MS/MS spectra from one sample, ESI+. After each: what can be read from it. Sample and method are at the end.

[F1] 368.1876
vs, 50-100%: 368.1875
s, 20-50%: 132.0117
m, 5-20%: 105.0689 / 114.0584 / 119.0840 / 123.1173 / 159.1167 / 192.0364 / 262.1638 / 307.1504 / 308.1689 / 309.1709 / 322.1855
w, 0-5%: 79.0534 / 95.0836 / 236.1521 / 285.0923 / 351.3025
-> C19H30NO4S+; most likely C19H29NO4S as [M+H]+. No structure assigned. This scan alone may not settle the call. Observed at 4.4 min.
Assigned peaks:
- 79.0534 = C6H7+
- 105.0689 = C8H9+
- 119.0840 = C9H11+
- 123.1173 = C9H15+
- 132.0117 = C4H6NO2S+
- 159.1167 = C12H15+
- 262.1638 = C16H24NS+
- 308.1689 = C17H26NO2S+ (loss of C2H4O2)

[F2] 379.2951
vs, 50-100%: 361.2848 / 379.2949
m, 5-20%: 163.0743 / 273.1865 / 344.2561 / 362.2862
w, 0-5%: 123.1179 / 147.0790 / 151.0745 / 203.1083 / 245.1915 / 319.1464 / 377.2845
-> C22H39N2O3+; most likely C22H38N2O3 as [M+H]+. No structure assigned. Observed at 4.5 min.
Assigned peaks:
- 147.0790 = C10H11O+
- 151.0745 = C9H11O2+
- 163.0743 = C10H11O2+
- 344.2561 = C22H34NO2+ (loss of H2O + NH3)
- 361.2848 = C22H37N2O2+ (loss of H2O)
- 379.2949 = C22H39N2O3+ (precursor)

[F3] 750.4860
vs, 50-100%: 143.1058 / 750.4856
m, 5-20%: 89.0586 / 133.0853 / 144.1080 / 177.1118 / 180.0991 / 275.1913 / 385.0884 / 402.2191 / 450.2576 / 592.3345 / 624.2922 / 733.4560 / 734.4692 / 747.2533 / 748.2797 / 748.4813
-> C34H72NO16+; most likely C34H68O16 as [M+NH4]+. No structure assigned. This scan alone may not settle the call. Observed at 4.5 min.
Chance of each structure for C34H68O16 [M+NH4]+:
- CCCCCC(=O)OCCOCCOCCOCCOCCOCCOCCOCCOCCOCCOCCOCCOCCOCCO (in silico): 14%
- not listed: 86%
Assigned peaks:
- 89.0586 = C4H9O2+
- 133.0853 = C6H13O3+
- 143.1058 = C8H15O2+
- 177.1118 = C8H17O4+
- 733.4560 = C34H69O16+ (loss of NH3)
- 750.4856 = C34H72NO16+ (precursor)

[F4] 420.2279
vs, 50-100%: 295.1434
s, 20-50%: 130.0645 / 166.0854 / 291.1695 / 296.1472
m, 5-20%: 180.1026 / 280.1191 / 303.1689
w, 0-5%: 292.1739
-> Tentative composition C25H30N3O3+. Observed at 4.5 min.
Assigned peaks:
- 130.0645 = C9H8N+
- 166.0854 = C9H12NO2+
- 180.1026 = C10H14NO2+
- 291.1695 = C16H23N2O3+
- 295.1434 = C18H19N2O2+
- 303.1689 = C17H23N2O3+

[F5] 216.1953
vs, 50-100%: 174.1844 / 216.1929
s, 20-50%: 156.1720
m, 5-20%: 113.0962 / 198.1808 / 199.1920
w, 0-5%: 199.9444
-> Mass differences fit C2H2O to 174.1844. Tentative formulas, best first: C12H26NO2+ 0.84. Under C12H26NO2+: peaks explained: 174.1844 C10H24NO+, 113.0962 C7H13O+. Observed at 4.5 min.

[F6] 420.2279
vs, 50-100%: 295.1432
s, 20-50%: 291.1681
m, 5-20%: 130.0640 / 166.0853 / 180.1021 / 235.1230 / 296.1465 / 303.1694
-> Tentative composition C25H30N3O3+. Observed at 4.5 min.
Assigned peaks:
- 130.0640 = C9H8N+
- 166.0853 = C9H12NO2+
- 180.1021 = C10H14NO2+
- 235.1230 = C16H15N2+
- 291.1681 = C16H23N2O3+
- 295.1432 = C18H19N2O2+
- 303.1694 = C17H23N2O3+

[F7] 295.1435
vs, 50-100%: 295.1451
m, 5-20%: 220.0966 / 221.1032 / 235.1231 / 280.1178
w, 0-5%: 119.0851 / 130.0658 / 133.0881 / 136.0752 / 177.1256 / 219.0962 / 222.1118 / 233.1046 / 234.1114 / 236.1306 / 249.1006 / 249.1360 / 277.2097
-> C18H19N2O2+; most likely C18H18N2O2 as [M+H]+. No structure assigned. Observed at 4.5 min.

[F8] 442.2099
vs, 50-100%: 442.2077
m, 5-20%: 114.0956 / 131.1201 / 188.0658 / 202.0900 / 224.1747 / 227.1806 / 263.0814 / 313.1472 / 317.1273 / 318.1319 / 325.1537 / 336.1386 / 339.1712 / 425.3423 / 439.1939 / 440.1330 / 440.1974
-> Tentative composition C25H29N3NaO3+. This ion alone may not settle the call. Observed at 4.5 min.

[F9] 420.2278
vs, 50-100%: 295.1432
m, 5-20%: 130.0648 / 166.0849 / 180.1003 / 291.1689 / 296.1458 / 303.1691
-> Tentative composition C25H30N3O3+. Observed at 4.5 min.
Assigned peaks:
- 130.0648 = C9H8N+
- 166.0849 = C9H12NO2+
- 180.1003 = C10H14NO2+
- 291.1689 = C16H23N2O3+
- 295.1432 = C18H19N2O2+
- 303.1691 = C17H23N2O3+

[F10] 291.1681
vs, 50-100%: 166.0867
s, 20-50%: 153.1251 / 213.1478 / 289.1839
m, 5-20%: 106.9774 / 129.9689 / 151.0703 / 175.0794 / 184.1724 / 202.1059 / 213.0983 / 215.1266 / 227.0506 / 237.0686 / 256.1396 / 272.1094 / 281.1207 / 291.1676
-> C16H23N2O3+; most likely C16H22N2O3 as [M+H]+. No structure assigned. This scan alone may not settle the call. Observed at 4.5 min.
Assigned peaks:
- 166.0867 = C9H12NO2+
- 213.1478 = C12H21O3+ (loss of C4H2N2)
- 291.1676 = C16H23N2O3+ (precursor)

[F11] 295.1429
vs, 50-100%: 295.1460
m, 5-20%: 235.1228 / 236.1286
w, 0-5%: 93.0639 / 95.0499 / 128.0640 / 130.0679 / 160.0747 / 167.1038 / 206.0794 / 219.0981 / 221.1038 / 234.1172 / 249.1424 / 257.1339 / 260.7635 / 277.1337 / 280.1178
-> Mass differences fit C2H4O2 to 235.1228. Low-mass fragments fit 95.0499 C6H7O+. Observed at 4.5 min.

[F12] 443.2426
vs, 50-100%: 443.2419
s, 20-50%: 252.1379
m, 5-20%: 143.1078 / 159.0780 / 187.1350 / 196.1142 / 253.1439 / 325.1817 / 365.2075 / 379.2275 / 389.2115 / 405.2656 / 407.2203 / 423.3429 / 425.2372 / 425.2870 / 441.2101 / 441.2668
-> Tentative composition C26H35O6+. Observed at 4.5 min.

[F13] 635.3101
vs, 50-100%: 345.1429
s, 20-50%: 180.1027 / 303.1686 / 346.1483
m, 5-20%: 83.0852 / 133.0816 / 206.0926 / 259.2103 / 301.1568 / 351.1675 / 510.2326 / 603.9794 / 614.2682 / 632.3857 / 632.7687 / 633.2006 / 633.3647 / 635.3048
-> Low-mass fragments fit 83.0852 C6H11+. Observed at 4.6 min.

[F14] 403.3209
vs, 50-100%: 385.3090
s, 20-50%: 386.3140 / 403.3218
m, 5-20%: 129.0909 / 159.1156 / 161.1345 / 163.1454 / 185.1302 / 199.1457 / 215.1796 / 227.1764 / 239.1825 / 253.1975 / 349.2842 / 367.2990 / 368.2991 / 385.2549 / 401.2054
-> Composition C26H43O3+; not identified further. This scan alone may not settle the call. Observed at 4.6 min.
Assigned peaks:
- 129.0909 = C7H13O2+
- 159.1156 = C12H15+
- 215.1796 = C16H23+
- 367.2990 = C26H39O+ (loss of 2 H2O)
- 385.3090 = C26H41O2+ (loss of H2O)
- 403.3218 = C26H43O3+ (precursor)

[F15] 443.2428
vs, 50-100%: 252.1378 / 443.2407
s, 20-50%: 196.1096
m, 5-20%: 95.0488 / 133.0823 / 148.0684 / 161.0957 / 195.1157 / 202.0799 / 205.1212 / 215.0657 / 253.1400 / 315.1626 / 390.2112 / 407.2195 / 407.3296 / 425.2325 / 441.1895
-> Composition C26H35O6+; not identified further. This scan alone may not settle the call. Observed at 4.6 min.

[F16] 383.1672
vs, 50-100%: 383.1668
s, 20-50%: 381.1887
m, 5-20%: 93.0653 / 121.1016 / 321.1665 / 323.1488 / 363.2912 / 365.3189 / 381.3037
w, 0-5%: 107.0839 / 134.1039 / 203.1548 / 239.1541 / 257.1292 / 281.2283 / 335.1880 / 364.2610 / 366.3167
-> Tentative composition C17H28NaO8+. Observed at 4.6 min.

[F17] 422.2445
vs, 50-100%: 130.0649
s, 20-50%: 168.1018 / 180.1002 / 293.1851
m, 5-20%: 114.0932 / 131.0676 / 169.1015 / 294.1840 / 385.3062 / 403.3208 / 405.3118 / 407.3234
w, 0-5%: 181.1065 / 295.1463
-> C25H32N3O3+; most likely C25H31N3O3 as [M+H]+. No structure assigned. Observed at 4.6 min.
Assigned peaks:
- 130.0649 = C9H8N+
- 168.1018 = C9H14NO2+
- 169.1015 = C13H13+
- 180.1002 = C10H14NO2+
- 293.1851 = C16H25N2O3+
- 294.1840 = C20H24NO+
- 295.1463 = C23H19+

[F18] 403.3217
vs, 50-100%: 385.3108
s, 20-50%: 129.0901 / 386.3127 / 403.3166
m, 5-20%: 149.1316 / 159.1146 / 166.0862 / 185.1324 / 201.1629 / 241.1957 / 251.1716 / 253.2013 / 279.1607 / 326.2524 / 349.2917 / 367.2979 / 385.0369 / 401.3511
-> Tentative composition C26H43O3+. Observed at 4.6 min.
Assigned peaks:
- 129.0901 = C7H13O2+
- 149.1316 = C11H17+
- 185.1324 = C14H17+
- 201.1629 = C15H21+
- 241.1957 = C18H25+
- 367.2979 = C26H39O+ (loss of 2 H2O)
- 385.3108 = C26H41O2+ (loss of H2O)
- 403.3166 = C26H43O3+ (precursor)

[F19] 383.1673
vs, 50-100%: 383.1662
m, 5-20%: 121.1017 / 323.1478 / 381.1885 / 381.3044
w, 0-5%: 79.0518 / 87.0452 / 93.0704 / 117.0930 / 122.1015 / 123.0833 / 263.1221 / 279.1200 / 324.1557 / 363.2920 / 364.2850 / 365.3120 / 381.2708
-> Tentative composition C17H28NaO8+. Observed at 4.6 min.

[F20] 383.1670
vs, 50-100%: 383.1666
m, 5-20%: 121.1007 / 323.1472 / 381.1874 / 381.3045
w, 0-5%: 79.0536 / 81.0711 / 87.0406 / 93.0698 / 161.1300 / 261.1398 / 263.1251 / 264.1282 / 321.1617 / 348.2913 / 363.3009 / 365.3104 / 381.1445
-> Tentative composition C17H28NaO8+. Observed at 4.6 min.

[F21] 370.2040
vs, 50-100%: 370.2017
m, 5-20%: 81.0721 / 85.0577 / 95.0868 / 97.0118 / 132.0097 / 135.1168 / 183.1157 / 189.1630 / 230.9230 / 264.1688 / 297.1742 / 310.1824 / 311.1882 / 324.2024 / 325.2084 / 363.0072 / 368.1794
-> Tentative composition C19H32NO4S+. This scan alone may not settle the call. Observed at 4.6 min.

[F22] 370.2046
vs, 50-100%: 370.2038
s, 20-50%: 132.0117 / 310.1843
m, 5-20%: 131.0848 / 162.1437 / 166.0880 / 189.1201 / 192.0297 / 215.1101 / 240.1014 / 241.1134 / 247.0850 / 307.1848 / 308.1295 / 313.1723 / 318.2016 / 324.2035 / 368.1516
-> Tentative composition C19H32NO4S+. This scan alone may not settle the call. Observed at 4.7 min.
Assigned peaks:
- 131.0848 = C10H11+
- 132.0117 = C4H6NO2S+
- 166.0880 = C6H16NO2S+
- 215.1101 = C11H19O2S+
- 308.1295 = C16H22NO3S+ (loss of C3H10O)
- 310.1843 = C17H28NO2S+ (loss of C2H4O2)
- 370.2038 = C19H32NO4S+ (precursor)

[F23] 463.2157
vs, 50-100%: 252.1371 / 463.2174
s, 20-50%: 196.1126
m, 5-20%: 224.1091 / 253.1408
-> Tentatively desmethyl loperamide, CNC(=O)C(CCN1CCC(O)(c2ccc(Cl)cc2)CC1)(c1ccccc1)c1ccccc1 (C28H31ClN2O2, [M+H]+). This scan alone may not settle the call. Observed at 4.7 min.
Chance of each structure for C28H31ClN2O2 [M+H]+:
- desmethyl loperamide, CNC(=O)C(CCN1CCC(O)(c2ccc(Cl)cc2)CC1)(c1ccccc1)c1ccccc1: 54%
- not listed: 46%
Assigned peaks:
- 196.1126 = C14H14N+
- 252.1371 = C17H18NO+
- 463.2174 = C28H32ClN2O2+ (precursor)

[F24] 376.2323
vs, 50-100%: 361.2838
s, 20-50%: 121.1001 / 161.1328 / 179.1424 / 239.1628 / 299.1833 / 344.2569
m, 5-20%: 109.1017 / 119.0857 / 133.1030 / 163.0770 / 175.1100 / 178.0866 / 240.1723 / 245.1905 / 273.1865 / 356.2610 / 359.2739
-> C18H34NO7+; most likely C18H30O7 as [M+NH4]+. No structure assigned. This scan alone may not settle the call. Observed at 4.7 min.
Assigned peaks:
- 109.1017 = C8H13+
- 119.0857 = C9H11+
- 121.1001 = C9H13+
- 161.1328 = C12H17+
- 175.1100 = C12H15O+
- 178.0866 = C10H12NO2+
- 179.1424 = C12H19O+
- 239.1628 = C14H23O3+
- 240.1723 = C17H22N+
- 245.1905 = C17H25O+
- 299.1833 = C16H27O5+ (loss of C2H7NO2)

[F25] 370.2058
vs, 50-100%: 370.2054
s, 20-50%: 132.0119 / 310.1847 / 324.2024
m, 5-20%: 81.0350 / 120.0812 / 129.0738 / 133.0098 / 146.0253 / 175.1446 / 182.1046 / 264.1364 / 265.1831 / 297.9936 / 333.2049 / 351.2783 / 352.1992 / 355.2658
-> Tentative composition C19H32NO4S+. This scan alone may not settle the call. Observed at 4.7 min.

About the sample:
Source: Homo sapiens
Acquired on: maXis impact HD
Extract: 90% ethanol-water
Method: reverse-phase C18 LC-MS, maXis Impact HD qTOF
Material: stool (fecal swab)
Project: American Gut Phase 1 - Metabolomics
Keywords: human, stool, fecal, metabolome
MassIVE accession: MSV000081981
